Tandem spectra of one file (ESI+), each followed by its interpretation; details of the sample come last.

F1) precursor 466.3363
75.026 27 C3H7S+
92.053 13 C3H10NS+
109.101 12 C8H13+
121.103 13
123.043 10
123.080 9 C8H11O+
133.101 10
135.118 12
147.117 13 C11H15+
149.097 11 C10H13O+
149.133 11 C11H17+
159.116 12
161.134 14
174.094 10
187.149 10 C14H19+
201.164 13 C15H21+
211.149 11 C16H19+
215.179 25 C16H23+
227.179 11
229.158 9
241.197 9 C18H25+
297.258 9 C22H33+
299.255 12
321.256 26
339.268 41 C24H35O+
382.312 10 C26H40NO+ loss of CH8O2S
430.316 100 C27H44NOS+ loss of 2 H2O
431.317 28
Assignment: Tentatively CSCCNC(=O)CCC(C)C1CCC2C3CCC4CC(O)CCC4(C)C3CC(O)C12C (C27H47NO3S, [M+H]+). RT = 377 s.
Structure candidates for C27H47NO3S [M+H]+, most likely first: CSCCNC(=O)CCC(C)C1CCC2C3CCC4CC(O)CCC4(C)C3CC(O)C12C 55%; CSCCNC(=O)CCC(C)C1CCC2C3C(O)CC4CC(O)CCC4(C)C3CCC12C 6%; something else 39%

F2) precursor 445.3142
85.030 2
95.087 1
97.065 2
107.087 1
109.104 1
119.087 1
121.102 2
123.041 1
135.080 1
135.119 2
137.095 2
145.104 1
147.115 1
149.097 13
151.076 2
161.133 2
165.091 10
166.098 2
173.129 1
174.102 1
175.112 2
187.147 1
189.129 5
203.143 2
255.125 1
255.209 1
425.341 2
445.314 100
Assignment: Fragments with one fitting formula: 173.129 C8H17N2O2+, 166.098 C8H12N3O+, 161.133 C12H17+, 151.076 C9H11O2+, 149.097 C10H13O+, 97.065 C6H9O+. No formula scored well. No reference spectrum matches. RT = 397 s

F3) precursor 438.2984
111.080 3
121.102 3
123.043 6
123.083 4
145.103 4
149.096 7 C10H13O+
155.010 5 C3H8O5P+
161.136 4
165.091 4 C10H13O2+
191.110 4
193.082 3
266.285 100 C18H36N+
267.288 19
284.296 22 C18H38NO+
285.300 6
353.175 3
364.270 3
420.287 4
438.295 7 C21H45NO6P+ (precursor)
Assignment: Tentatively the lipid LPE O-16:1 (C21H44NO6P, [M+H]+). This scan alone may not settle the call. RT = 402 s

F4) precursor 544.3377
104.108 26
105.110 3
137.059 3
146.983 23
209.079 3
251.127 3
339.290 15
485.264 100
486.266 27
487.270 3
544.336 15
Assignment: Ion formula C26H52NNaO7P+; adduct and structure open. RT = 408 s

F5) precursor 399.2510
85.029 100 C4H5O2+
86.033 6
95.085 8 C7H11+
101.096 7 C6H13O+
107.087 9 C8H11+
109.103 9
121.100 9
123.043 7 C5H8NaO2+
123.082 6
133.102 8 C10H13+
135.117 15 C10H15+
144.103 28
145.103 12 C11H13+
147.118 10 C11H15+
159.118 8 C12H15+
161.133 15 C12H17+
173.133 8 C13H17+
175.148 10
189.165 9 C14H21+
199.074 10 C11H12NaO2+
201.165 7 C15H21+
215.179 12
255.212 6 C19H27+
267.121 8
283.266 9
341.268 17
342.271 11
397.311 10
Assignment: Ion formula probably C23H36NaO4+. RT = 408 s

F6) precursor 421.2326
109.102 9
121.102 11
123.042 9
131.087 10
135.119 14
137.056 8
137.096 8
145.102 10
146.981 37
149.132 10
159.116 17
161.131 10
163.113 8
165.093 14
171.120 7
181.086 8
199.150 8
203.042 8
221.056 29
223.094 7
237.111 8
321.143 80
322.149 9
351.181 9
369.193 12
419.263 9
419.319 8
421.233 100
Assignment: Ion formula probably C18H39NaO7P+. RT = 409 s

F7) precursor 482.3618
86.097 19 C5H12N+
104.107 100 C5H14NO+
109.067 7
109.101 13 C8H13+
123.042 23
125.000 17 C2H6O4P+
135.118 7 C10H15+
137.061 7 C8H9O2+
149.097 8 C10H13O+
163.076 7 C10H11O2+
165.091 17 C10H13O2+
166.066 10
169.085 9
181.084 8
184.073 67 C5H15NO4P+
187.036 18
193.083 9
221.115 9
223.093 7
235.131 9
240.100 10 C8H19NO5P+
267.120 10
295.156 13
317.244 53
318.250 12
397.271 9
480.347 37
482.355 25
Assignment: Tentatively the lipid LPC O-16:0 (C24H52NO6P, [M+H]+). RT = 412 s

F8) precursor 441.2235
91.057 4
95.048 5
107.085 5 C8H11+
121.102 5 C9H13+
123.042 14 C5H8NaO2+
123.083 7
123.116 5 C9H15+
137.058 5 C6H10NaO2+
137.096 8 C9H13O+
149.096 21 C10H13O+
151.077 9 C9H11O2+
159.119 7
161.093 4
161.133 10 C12H17+
165.091 14 C10H13O2+
167.071 4 C9H11O3+
181.085 9 C8H14NaO3+
183.064 6 C7H12NaO4+
189.129 12
193.086 4
197.080 6
209.076 5
235.129 5
237.109 7
255.125 8 C13H19O5+
311.150 5 C16H23O6+
439.228 5
441.224 100 C24H34NaO6+ (precursor)
Assignment: Ion formula probably C24H34NaO6+. This scan alone may not settle the call. RT = 412 s

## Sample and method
Sample origin: Mus musculus
Instrument: maXis
Preparation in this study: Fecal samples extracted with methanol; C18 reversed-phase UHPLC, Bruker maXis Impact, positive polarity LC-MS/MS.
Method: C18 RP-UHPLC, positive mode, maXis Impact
Extract: methanol
Material: feces
Study: SEED Mouse Fecal
MassIVE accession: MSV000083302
